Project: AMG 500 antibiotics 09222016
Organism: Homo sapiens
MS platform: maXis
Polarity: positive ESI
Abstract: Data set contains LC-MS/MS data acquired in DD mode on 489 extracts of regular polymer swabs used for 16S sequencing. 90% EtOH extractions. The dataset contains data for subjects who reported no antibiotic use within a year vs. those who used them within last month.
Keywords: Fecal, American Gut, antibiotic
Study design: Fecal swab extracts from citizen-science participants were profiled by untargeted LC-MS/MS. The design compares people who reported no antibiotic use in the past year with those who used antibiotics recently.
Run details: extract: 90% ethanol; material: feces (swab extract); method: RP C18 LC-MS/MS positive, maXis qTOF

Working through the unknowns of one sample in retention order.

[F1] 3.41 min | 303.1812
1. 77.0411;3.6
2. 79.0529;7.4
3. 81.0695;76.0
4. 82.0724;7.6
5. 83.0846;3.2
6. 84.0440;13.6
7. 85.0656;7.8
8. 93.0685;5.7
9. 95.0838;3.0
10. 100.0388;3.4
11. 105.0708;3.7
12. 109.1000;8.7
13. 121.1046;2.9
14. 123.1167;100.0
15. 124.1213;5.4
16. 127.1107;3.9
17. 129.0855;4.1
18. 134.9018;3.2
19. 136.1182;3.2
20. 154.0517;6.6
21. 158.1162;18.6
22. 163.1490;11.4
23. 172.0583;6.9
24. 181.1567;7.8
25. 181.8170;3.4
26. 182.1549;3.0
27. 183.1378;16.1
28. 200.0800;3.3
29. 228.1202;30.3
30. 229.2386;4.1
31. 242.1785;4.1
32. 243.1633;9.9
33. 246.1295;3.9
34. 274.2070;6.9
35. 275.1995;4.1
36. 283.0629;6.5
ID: Tentative composition C15H27O6+. Another ion of the same compound would help confirm this. Confidence 0.58.
Peak assignments: 81.0695 C6H9+; 85.0656 C5H9O+; 109.1000 C8H13+; 123.1167 C9H15+; 183.1378 C11H19O2+

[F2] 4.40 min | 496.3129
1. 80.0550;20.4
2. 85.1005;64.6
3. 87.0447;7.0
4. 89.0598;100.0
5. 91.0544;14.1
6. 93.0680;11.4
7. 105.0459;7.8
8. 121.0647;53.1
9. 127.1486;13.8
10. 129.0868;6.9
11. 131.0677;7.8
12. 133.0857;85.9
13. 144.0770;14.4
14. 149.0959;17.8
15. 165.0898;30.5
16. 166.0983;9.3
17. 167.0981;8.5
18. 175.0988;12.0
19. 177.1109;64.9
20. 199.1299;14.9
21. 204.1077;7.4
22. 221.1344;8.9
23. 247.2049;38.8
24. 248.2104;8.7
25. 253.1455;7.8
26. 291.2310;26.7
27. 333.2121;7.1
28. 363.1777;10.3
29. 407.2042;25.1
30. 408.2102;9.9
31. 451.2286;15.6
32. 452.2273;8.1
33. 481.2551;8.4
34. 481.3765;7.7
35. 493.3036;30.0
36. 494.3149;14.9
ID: Small ions: 127.1486 C9H19+, 91.0544 C7H7+, 89.0598 C4H9O2+, 87.0447 C4H7O2+, 85.1005 C6H13+. Commonly read as 89.0598 (polyethylene glycol unit), though other structures fit.

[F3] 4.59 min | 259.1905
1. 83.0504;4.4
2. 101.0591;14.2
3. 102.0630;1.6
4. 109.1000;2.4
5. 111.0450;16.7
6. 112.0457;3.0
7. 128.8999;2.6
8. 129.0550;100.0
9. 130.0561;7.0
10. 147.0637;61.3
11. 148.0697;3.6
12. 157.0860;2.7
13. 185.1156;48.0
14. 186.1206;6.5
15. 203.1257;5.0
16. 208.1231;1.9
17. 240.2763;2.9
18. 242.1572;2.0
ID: Likely formula C14H26O4 ([M+H]+, ion C14H27O4+). A better scan would help confirm this. Confidence 0.88.
Peak assignments: 101.0591 C5H9O2+; 129.0550 C6H9O3+; 185.1156 C10H17O3+ loss of C4H10O
Possible structures for C14H26O4 [M+H]+ (probability): Diisobutyl adipate, CC(C)COC(=O)CCCCC(=O)OCC(C)C (0.24); dibutyladipate, CCCCOC(=O)CCCCC(=O)OCCCC (0.06); Mono(2-ethylhexyl) adipate, CCCCC(CC)COC(=O)CCCCC(=O)O (0.04); something else (0.66)
